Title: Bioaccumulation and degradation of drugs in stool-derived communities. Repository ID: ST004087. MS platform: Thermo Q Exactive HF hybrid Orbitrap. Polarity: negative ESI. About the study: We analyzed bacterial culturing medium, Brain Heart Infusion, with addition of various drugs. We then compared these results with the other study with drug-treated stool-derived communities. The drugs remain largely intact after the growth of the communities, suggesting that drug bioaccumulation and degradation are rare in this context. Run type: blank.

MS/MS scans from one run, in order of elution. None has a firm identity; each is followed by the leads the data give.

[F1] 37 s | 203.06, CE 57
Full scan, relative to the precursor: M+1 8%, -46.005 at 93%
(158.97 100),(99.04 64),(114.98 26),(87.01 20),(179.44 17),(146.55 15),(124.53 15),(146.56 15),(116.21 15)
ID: Composition C8H11O6-; not identified further. Another ion of the same compound would help confirm this.

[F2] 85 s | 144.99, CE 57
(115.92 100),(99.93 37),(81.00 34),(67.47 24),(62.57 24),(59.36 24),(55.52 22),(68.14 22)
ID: Ion formula probably C3HF4O2-. This scan alone may not settle the call. The spectrum may be mixed.

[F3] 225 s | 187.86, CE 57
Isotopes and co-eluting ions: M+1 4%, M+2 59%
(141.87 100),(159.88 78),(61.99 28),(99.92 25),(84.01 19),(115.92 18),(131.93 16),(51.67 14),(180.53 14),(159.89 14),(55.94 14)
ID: Likely inorganic or metal-containing ion. This scan alone may not settle the call. (p = 0.78)

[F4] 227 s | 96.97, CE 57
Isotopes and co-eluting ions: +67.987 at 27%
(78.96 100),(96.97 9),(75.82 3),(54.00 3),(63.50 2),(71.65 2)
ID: Ion formula probably CH2ClO3-. This scan alone may not settle the call.
